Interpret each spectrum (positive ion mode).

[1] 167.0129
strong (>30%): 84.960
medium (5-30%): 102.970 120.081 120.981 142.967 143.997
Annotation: Likely calcium adduct ion: CaC5H7N2O2+. Retention time: 0.1 min.

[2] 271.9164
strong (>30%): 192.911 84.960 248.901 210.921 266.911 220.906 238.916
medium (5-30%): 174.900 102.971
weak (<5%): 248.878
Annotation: Likely inorganic or metal-containing ion. Retention time: 0.1 min.

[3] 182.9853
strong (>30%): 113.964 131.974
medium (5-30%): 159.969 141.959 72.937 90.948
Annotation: Likely inorganic or metal-containing ion. Retention time: 0.1 min.

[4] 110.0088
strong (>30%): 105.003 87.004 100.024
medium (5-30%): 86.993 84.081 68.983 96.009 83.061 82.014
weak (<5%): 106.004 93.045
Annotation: Likely magnesium adduct ion: MgC3H4NO2+. Retention time: 0.2 min.

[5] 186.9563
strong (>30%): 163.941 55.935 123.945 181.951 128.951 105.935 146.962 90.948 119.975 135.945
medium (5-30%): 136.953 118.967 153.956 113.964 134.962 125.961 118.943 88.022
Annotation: Likely inorganic or metal-containing ion. Retention time: 0.1 min.

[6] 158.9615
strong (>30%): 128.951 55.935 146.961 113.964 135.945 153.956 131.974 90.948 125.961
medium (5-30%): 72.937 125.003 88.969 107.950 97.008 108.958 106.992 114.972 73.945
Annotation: Likely inorganic or metal-containing ion. Retention time: 0.1 min.

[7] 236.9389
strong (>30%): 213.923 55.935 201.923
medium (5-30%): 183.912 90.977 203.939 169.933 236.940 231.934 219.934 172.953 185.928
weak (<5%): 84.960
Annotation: Likely inorganic or metal-containing ion. Retention time: 0.1 min.

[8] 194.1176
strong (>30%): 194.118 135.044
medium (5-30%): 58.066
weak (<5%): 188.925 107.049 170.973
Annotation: [M]+ of C11H16NO2; best candidate, uncertain: (4-carboxyphenyl)methyl-trimethylazanium, C[N+](C)(C)Cc1ccc(C(=O)O)cc1. Retention time: 0.1 min.
Ranked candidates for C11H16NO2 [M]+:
- (4-carboxyphenyl)methyl-trimethylazanium, C[N+](C)(C)Cc1ccc(C(=O)O)cc1: 57%
- (3-carboxyphenyl)methyl-trimethylazanium, C[N+](C)(C)Cc1cccc(C(=O)O)c1: 6%
- not listed: 37%
Peak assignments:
- m/z 194.118 C11H16NO2+ precursor
- m/z 135.044 C8H7O2+ loss of C3H9N
- m/z 107.049 C7H7O+ loss of C4H9NO
- m/z 58.066 C3H8N+

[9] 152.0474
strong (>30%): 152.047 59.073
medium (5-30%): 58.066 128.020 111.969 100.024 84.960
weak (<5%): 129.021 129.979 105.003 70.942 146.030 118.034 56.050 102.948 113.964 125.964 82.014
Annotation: Fragments with one fitting formula: 58.066 C3H8N+, 56.050 C3H6N+. Retention time: 0.1 min.

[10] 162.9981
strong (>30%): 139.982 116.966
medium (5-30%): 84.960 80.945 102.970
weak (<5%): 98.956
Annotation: Likely inorganic or metal-containing ion. This scan alone may not settle the call. Retention time: 0.1 min.

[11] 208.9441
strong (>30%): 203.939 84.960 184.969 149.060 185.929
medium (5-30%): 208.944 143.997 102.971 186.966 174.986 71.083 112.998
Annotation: Likely inorganic or metal-containing ion. Retention time: 0.1 min.

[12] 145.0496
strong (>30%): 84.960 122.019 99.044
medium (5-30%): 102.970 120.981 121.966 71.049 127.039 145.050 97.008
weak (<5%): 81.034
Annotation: Best ion formula, uncertain: C6H9O4+. Some main peaks are unassigned, so the spectrum may be mixed. Retention time: 0.1 min.

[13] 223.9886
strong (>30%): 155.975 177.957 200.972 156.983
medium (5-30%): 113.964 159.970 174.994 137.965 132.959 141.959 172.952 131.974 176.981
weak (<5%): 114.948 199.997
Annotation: Likely inorganic or metal-containing ion. Retention time: 0.1 min.

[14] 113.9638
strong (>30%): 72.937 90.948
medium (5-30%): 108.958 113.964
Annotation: Likely iron adduct ion: FeC2H4NO+. Retention time: 0.1 min.

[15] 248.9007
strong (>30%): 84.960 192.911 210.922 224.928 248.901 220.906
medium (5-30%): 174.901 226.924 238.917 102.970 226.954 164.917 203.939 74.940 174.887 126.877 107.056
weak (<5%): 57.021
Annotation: Likely inorganic or metal-containing ion. Retention time: 0.2 min.

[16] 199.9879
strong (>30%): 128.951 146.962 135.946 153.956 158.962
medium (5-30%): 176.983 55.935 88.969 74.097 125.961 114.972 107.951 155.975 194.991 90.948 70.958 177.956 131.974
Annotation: Likely inorganic or metal-containing ion. Retention time: 0.1 min.

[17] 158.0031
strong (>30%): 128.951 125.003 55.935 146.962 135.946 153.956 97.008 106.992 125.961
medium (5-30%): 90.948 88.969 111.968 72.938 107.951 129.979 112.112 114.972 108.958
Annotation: Likely inorganic or metal-containing ion. Retention time: 0.2 min.

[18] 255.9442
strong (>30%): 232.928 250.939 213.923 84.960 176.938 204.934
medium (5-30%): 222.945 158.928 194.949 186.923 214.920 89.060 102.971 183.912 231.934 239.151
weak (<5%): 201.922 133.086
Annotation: Likely inorganic or metal-containing ion. Retention time: 0.1 min.

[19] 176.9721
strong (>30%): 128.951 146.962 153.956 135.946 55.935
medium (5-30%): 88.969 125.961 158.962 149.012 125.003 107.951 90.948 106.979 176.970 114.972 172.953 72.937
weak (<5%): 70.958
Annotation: Likely inorganic or metal-containing ion. Retention time: 0.1 min.

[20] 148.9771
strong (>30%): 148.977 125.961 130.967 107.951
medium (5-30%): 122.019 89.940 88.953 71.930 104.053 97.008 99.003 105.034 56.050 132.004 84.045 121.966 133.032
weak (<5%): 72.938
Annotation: Likely iron adduct ion: FeC2H7NO3+. Retention time: 0.1 min.

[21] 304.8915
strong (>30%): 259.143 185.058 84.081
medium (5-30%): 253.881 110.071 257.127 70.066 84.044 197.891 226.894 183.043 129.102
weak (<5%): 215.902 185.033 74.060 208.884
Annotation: Likely inorganic or metal-containing ion. This scan alone may not settle the call. Retention time: 0.2 min.

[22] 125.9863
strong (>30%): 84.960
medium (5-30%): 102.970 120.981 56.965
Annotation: Likely calcium adduct ion: CaC3H4NO2+. Retention time: 0.1 min.

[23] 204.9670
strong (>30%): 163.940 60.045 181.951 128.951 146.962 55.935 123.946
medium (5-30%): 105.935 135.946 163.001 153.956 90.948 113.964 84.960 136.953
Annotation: Likely inorganic or metal-containing ion. Retention time: 0.2 min.

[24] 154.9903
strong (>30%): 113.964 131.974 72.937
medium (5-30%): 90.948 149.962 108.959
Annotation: Likely inorganic or metal-containing ion. Retention time: 0.1 min.

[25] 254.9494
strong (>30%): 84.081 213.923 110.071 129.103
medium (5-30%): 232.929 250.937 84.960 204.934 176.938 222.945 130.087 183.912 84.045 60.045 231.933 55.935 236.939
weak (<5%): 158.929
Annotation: Likely inorganic or metal-containing ion. This scan alone may not settle the call. Retention time: 0.2 min.
